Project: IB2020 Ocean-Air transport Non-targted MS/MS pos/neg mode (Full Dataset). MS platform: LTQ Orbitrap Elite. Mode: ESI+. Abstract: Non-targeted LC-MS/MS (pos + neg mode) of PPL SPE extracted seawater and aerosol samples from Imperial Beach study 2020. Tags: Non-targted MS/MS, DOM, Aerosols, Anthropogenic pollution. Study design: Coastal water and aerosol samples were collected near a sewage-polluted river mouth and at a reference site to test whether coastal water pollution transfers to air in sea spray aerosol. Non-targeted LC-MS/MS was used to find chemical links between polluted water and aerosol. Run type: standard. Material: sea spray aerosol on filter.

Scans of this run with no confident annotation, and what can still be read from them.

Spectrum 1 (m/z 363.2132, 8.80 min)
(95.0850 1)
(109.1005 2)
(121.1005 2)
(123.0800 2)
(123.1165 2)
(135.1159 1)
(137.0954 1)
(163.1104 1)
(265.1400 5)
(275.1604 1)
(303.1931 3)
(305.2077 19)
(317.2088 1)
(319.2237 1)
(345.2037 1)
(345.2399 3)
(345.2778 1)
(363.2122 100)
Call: Ion C19H32NaO5+, likely [M+Na]+ of C19H32O5; structure open. Confidence 0.75.
Peak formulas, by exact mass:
- 95.0850: C7H11+
- 109.1005: C8H13+
- 121.1005: C9H13+
- 123.0800: C8H11O+
- 123.1165: C9H15+
- 135.1159: C10H15+
- 137.0954: C9H13O+
- 163.1104: C11H15O+
- 265.1400: C13H22NaO4+ loss of C6H10O
- 275.1604: C15H24NaO3+ loss of C4H8O2
- 305.2077: C17H30NaO3+ loss of C2H2O2
- 319.2237: C18H32NaO3+ loss of CO2
- 363.2122: C19H32NaO5+ precursor

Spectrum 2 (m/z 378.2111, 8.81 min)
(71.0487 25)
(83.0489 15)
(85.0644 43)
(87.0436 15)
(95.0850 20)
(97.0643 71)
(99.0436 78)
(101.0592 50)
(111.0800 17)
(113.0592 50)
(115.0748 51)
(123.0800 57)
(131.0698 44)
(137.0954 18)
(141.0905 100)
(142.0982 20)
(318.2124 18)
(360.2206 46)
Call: Best ion formula, uncertain: C17H32NO8+. This ion alone may not settle the call. Confidence 0.69.
Peak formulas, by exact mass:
- 71.0487: C4H7O+
- 83.0489: C5H7O+
- 85.0644: C5H9O+
- 87.0436: C4H7O2+
- 95.0850: C7H11+
- 97.0643: C6H9O+
- 99.0436: C5H7O2+
- 101.0592: C5H9O2+
- 111.0800: C7H11O+
- 113.0592: C6H9O2+
- 115.0748: C6H11O2+
- 123.0800: C8H11O+
- 131.0698: C6H11O3+
- 137.0954: C9H13O+
- 141.0905: C8H13O2+

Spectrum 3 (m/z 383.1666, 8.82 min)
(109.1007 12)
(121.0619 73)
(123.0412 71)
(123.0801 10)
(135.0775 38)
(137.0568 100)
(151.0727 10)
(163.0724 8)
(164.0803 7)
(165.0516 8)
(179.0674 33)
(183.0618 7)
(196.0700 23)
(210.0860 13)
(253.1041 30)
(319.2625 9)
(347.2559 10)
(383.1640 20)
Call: Ion C17H28NaO8+, likely [M+Na]+ of C17H28O8; structure open. A better scan would help confirm this. Confidence 0.82.
Peak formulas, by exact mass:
- 109.1007: C8H13+
- 121.0619: C6H10NaO+
- 123.0801: C8H11O+
- 135.0775: C7H12NaO+
- 137.0568: C6H10NaO2+
- 151.0727: C7H12NaO2+
- 163.0724: C8H12NaO2+
- 165.0516: C7H10NaO3+
- 179.0674: C8H12NaO3+
- 183.0618: C7H12NaO4+
- 253.1041: C11H18NaO5+
- 383.1640: C17H28NaO8+ precursor

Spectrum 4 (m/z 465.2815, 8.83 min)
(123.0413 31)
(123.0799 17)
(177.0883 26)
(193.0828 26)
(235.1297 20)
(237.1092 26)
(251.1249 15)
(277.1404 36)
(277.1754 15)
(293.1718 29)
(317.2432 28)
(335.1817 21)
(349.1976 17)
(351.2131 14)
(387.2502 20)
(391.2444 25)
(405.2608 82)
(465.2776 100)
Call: Tentative formulas, best first: C24H42NaO7+ (score 0.20, explains 92%). Losses from the precursor: C2H4O2 to 405.2608. Small ions: 123.0799 C8H11O+.

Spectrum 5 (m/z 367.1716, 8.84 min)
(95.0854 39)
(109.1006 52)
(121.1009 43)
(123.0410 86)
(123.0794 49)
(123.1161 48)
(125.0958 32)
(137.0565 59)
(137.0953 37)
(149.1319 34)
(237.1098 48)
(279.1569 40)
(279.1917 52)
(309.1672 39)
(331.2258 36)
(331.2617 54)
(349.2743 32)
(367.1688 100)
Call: Best ion formula, uncertain: C17H28NaO7+. Confidence 0.60.
Ranked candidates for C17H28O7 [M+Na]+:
- CC(=O)OCC1OC(C(C)(C)C)C(OC(C)=O)C(C)C1OC(C)=O: 0.10
- not listed: 0.90
Peak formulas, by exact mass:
- 95.0854: C7H11+
- 109.1006: C8H13+
- 121.1009: C9H13+
- 123.0794: C8H11O+
- 123.1161: C9H15+
- 125.0958: C8H13O+
- 137.0565: C6H10NaO2+
- 137.0953: C9H13O+
- 149.1319: C11H17+
- 237.1098: C11H18NaO4+
- 279.1917: C15H28NaO3+ loss of C2O4
- 309.1672: C15H26NaO5+ loss of C2H2O2
- 367.1688: C17H28NaO7+ precursor

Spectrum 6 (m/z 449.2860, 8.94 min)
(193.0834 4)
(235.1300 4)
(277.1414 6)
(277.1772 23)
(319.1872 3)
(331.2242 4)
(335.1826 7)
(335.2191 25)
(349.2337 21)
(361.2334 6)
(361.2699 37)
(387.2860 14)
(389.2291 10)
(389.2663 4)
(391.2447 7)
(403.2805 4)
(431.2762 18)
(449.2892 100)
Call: Tentative formulas, best first: C24H42NaO6+ (score 0.24, explains 96%). Losses from the precursor: H2O to 431.2762, CH2O2 to 403.2805.

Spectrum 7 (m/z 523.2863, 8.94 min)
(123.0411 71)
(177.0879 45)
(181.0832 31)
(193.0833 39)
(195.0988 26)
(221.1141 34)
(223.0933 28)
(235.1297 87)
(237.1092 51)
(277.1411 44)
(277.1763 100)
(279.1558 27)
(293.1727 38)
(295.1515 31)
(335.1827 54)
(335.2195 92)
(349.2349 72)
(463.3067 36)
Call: Ion C26H44NaO9+, likely [M+Na]+ of C26H44O9; structure open. Confidence 0.81.
Peak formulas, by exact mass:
- 177.0879: C9H14NaO2+
- 181.0832: C8H14NaO3+
- 193.0833: C9H14NaO3+
- 195.0988: C9H16NaO3+
- 221.1141: C11H18NaO3+
- 223.0933: C10H16NaO4+
- 235.1297: C12H20NaO3+
- 237.1092: C11H18NaO4+
- 277.1763: C15H26NaO3+
- 279.1558: C14H24NaO4+
- 293.1727: C17H25O4+
- 295.1515: C14H24NaO5+
- 335.1827: C17H28NaO5+
- 335.2195: C20H31O4+

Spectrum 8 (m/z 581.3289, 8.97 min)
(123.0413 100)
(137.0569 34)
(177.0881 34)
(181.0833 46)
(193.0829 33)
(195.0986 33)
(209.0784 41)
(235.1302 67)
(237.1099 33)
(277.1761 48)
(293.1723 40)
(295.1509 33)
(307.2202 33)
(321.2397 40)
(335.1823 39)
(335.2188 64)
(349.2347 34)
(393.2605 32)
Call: Best ion formula, uncertain: C29H50NaO10+. A better scan would help confirm this. Confidence 0.57.
Peak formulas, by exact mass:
- 137.0569: C6H10NaO2+
- 177.0881: C9H14NaO2+
- 181.0833: C8H14NaO3+
- 193.0829: C9H14NaO3+
- 195.0986: C9H16NaO3+
- 209.0784: C9H14NaO4+
- 235.1302: C12H20NaO3+
- 277.1761: C15H26NaO3+
- 295.1509: C14H24NaO5+
- 321.2397: C18H34NaO3+
- 335.1823: C17H28NaO5+
- 335.2188: C18H32NaO4+
- 349.2347: C19H34NaO4+
- 393.2605: C21H38NaO5+

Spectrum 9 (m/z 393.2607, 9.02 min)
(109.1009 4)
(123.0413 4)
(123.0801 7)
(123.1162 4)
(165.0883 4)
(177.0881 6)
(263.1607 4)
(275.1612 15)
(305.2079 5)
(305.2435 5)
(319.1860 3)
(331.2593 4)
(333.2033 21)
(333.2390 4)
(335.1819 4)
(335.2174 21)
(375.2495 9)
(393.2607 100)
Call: Best ion formula, uncertain: C21H38NaO5+. Confidence 0.65.
Ranked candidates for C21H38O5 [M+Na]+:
- CCC1OC(=O)C(C)C(O)C(C)CC(C)CC(C)C(=O)C(C)C(O)C1C: 0.10
- not listed: 0.90
Peak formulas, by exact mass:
- 109.1009: C8H13+
- 123.0801: C8H11O+
- 123.1162: C9H15+
- 165.0883: C8H14NaO2+
- 177.0881: C9H14NaO2+
- 263.1607: C14H24NaO3+
- 275.1612: C15H24NaO3+
- 305.2079: C17H30NaO3+ loss of C4H8O2
- 305.2435: C18H34NaO2+ loss of C3H4O3
- 319.1860: C17H28NaO4+ loss of C4H10O
- 331.2593: C20H36NaO2+ loss of CH2O3
- 333.2033: C18H30NaO4+ loss of C3H8O
- 333.2390: C19H34NaO3+ loss of C2H4O2
- 335.1819: C17H28NaO5+ loss of C4H10
- 335.2174: C18H32NaO4+ loss of C3H6O
- 375.2495: C21H36NaO4+ loss of H2O
- 393.2607: C21H38NaO5+ precursor

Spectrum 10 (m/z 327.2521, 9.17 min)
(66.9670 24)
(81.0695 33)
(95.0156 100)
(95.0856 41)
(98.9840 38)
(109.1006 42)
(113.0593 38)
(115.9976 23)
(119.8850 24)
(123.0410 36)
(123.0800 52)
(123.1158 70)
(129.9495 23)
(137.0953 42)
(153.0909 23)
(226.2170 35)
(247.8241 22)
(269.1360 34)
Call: Best ion formula, uncertain: C19H35O4+.

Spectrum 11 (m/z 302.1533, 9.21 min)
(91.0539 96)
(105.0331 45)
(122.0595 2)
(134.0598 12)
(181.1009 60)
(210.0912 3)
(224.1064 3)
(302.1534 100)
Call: [M+H]+ of C21H19NO, probably N,N-dibenzylbenzamide, O=C(c1ccccc1)N(Cc1ccccc1)Cc1ccccc1. Class: Benzene and substituted derivatives. Confidence 0.73.
Ranked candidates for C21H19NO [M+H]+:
- N,N-dibenzylbenzamide, O=C(c1ccccc1)N(Cc1ccccc1)Cc1ccccc1: 0.73
- not listed: 0.27
Peak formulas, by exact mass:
- 91.0539: C7H7+ benzyl/tropylium
- 105.0331: C7H5O+ benzoyl
- 134.0598: C8H8NO+
- 181.1009: C14H13+
- 302.1534: C21H20NO+ precursor

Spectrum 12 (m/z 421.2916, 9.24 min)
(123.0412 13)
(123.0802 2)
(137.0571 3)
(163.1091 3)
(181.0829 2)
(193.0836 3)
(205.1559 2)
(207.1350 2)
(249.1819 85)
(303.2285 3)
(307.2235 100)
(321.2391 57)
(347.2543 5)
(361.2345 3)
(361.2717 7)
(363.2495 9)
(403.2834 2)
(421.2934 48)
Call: Ion C23H42NaO5+, likely [M+Na]+ of C23H42O5; structure open. Confidence 0.73.
Peak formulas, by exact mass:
- 249.1819: C14H26NaO2+
- 307.2235: C17H32NaO3+
- 321.2391: C18H34NaO3+
- 347.2543: C20H36NaO3+ loss of C3H6O2
- 361.2717: C23H37O3+ loss of H5NaO2
- 363.2495: C20H36NaO4+ loss of C3H6O
- 421.2934: C23H42NaO5+ precursor

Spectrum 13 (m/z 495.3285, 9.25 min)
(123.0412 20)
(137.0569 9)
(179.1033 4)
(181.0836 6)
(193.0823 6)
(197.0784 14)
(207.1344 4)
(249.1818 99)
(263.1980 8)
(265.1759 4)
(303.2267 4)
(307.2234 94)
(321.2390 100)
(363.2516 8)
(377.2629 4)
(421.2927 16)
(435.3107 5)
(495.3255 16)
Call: Best ion formula, uncertain: C26H48NaO7+. This ion alone may not settle the call. Confidence 0.69.
Peak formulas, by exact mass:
- 137.0569: C6H10NaO2+
- 181.0836: C8H14NaO3+
- 193.0823: C9H14NaO3+
- 197.0784: C8H14NaO4+
- 207.1344: C11H20NaO2+
- 249.1818: C14H26NaO2+
- 263.1980: C15H28NaO2+
- 307.2234: C17H32NaO3+
- 321.2390: C18H34NaO3+
- 421.2927: C25H41O5+ loss of CH7NaO2
- 495.3255: C26H48NaO7+ precursor

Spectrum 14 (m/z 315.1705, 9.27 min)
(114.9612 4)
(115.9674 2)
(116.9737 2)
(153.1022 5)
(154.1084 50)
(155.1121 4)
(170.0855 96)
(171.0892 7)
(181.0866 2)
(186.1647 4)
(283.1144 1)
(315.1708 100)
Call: Small ions: 154.1084 C6H12N5+, 153.1022 C8H13N2O+.

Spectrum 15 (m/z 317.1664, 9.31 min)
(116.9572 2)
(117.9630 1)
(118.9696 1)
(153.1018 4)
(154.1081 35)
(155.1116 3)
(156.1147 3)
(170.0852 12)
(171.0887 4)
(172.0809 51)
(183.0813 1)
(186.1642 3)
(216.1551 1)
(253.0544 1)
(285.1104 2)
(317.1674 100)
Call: Small ions: 154.1081 C6H12N5+, 153.1018 C8H13N2O+.

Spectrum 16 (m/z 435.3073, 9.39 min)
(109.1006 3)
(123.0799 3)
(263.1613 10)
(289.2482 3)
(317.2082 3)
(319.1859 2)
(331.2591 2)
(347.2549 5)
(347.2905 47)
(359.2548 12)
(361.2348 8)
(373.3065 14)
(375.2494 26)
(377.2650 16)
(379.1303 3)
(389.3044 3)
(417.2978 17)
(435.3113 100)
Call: Small ions: 123.0799 C8H11O+, 109.1006 C8H13+.

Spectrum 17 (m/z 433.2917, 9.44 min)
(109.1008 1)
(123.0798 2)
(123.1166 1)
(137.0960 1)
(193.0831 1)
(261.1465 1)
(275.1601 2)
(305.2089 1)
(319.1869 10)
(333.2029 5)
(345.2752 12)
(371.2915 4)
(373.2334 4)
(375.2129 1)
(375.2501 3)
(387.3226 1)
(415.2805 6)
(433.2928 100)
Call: Ion C24H42NaO5+, likely [M+Na]+ of C24H42O5; structure open. Confidence 0.88.
Peak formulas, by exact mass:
- 109.1008: C8H13+
- 123.0798: C8H11O+
- 123.1166: C9H15+
- 137.0960: C9H13O+
- 193.0831: C9H14NaO3+
- 275.1601: C15H24NaO3+
- 319.1869: C17H28NaO4+
- 333.2029: C18H30NaO4+
- 345.2752: C21H38NaO2+ loss of C3H4O3
- 371.2915: C23H40NaO2+ loss of CH2O3
- 373.2334: C21H34NaO4+ loss of C3H8O
- 375.2129: C20H32NaO5+ loss of C4H10
- 375.2501: C21H36NaO4+ loss of C3H6O
- 415.2805: C24H40NaO4+ loss of H2O
- 433.2928: C24H42NaO5+ precursor

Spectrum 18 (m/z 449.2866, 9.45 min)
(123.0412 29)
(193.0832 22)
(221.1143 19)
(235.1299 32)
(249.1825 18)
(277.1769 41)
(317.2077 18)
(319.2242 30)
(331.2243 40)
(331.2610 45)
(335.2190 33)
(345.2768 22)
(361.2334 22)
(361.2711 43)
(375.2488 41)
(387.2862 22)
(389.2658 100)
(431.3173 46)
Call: Losses from the precursor: C2H4O2 to 389.2658.

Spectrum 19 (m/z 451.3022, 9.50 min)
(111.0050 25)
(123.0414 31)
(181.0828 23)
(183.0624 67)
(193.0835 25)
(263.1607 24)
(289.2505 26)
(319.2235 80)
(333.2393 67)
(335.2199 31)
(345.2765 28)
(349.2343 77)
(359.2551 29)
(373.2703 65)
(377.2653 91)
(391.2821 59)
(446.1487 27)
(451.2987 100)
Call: Best ion formula, uncertain: C24H44NaO6+. This ion alone may not settle the call. Confidence 0.87.
Peak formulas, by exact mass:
- 111.0050: C3H4NaO3+
- 181.0828: C8H14NaO3+
- 183.0624: C7H12NaO4+
- 193.0835: C9H14NaO3+
- 263.1607: C14H24NaO3+
- 319.2235: C18H32NaO3+
- 333.2393: C19H34NaO3+
- 345.2765: C23H37O2+
- 349.2343: C19H34NaO4+
- 359.2551: C21H36NaO3+ loss of C3H8O3
- 373.2703: C22H38NaO3+ loss of C2H6O3
- 377.2653: C21H38NaO4+ loss of C3H6O2
- 391.2821: C24H39O4+ loss of H5NaO2
- 451.2987: C24H44NaO6+ precursor

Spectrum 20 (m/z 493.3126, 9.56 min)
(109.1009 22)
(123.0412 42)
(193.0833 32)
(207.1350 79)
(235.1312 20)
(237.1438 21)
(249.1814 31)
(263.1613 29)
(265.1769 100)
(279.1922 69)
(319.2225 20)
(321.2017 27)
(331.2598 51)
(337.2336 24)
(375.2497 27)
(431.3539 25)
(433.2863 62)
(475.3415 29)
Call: Best ion formula, uncertain: C26H46NaO7+. A better scan would help confirm this. Confidence 0.66.
Peak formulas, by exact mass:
- 109.1009: C8H13+
- 193.0833: C9H14NaO3+
- 207.1350: C11H20NaO2+
- 235.1312: C14H19O3+
- 249.1814: C14H26NaO2+
- 263.1613: C14H24NaO3+
- 265.1769: C14H26NaO3+
- 279.1922: C15H28NaO3+
- 319.2225: C18H32NaO3+
- 321.2017: C17H30NaO4+
- 331.2598: C20H36NaO2+
- 337.2336: C18H34NaO4+
- 375.2497: C21H36NaO4+

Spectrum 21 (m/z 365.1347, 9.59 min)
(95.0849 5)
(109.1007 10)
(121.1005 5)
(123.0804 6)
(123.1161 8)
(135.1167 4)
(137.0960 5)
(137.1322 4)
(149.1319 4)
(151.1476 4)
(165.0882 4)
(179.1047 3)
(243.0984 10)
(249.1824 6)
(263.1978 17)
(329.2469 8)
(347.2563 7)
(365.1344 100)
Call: Best ion formula, uncertain: C20H22NaO5+. Confidence 0.79.
Peak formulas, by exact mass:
- 95.0849: C7H11+
- 109.1007: C8H13+
- 121.1005: C9H13+
- 123.0804: C8H11O+
- 123.1161: C9H15+
- 135.1167: C10H15+
- 137.0960: C9H13O+
- 137.1322: C10H17+
- 149.1319: C11H17+
- 165.0882: C8H14NaO2+
- 243.0984: C13H16NaO3+
- 365.1344: C20H22NaO5+ precursor

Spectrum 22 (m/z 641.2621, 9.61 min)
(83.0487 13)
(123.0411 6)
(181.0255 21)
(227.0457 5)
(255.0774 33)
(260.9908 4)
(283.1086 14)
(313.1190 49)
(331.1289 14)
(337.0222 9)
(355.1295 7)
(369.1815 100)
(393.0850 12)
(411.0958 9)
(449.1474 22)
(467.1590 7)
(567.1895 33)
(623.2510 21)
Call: Tentative formulas, best first: C36H43NaO7P+ (score 0.14, explains 98%). Losses from the precursor: H2O to 623.2510. Small ions: 83.0487 C5H7O+.

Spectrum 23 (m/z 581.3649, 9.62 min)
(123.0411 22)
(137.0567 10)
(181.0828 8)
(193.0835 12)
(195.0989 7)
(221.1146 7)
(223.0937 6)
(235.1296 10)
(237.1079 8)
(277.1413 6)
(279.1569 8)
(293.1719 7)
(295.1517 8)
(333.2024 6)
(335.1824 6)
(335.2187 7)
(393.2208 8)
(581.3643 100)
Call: Best ion formula, uncertain: C30H54NaO9+. This ion alone may not settle the call. Confidence 0.66.
Peak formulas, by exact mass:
- 137.0567: C6H10NaO2+
- 181.0828: C8H14NaO3+
- 193.0835: C9H14NaO3+
- 195.0989: C9H16NaO3+
- 221.1146: C11H18NaO3+
- 223.0937: C10H16NaO4+
- 235.1296: C12H20NaO3+
- 237.1079: C11H18NaO4+
- 293.1719: C15H26NaO4+
- 333.2024: C18H30NaO4+
- 335.1824: C17H28NaO5+
- 335.2187: C18H32NaO4+
- 581.3643: C30H54NaO9+ precursor

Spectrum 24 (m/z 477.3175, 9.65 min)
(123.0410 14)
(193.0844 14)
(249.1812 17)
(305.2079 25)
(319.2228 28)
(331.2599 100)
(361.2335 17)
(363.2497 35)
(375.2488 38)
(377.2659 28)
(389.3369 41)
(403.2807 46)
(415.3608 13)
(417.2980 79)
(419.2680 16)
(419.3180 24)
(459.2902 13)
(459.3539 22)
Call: Losses from the precursor: C6H10O4 to 331.2599.

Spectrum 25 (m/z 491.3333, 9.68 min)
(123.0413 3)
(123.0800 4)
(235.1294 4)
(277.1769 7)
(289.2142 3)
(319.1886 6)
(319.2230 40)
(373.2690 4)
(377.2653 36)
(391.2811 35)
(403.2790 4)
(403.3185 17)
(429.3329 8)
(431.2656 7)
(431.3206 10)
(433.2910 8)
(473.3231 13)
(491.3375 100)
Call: Tentative formulas, best first: C27H48NaO6+ (score 0.32, explains 80%). Losses from the precursor: H2O to 473.3231. Small ions: 123.0800 C8H11O+.
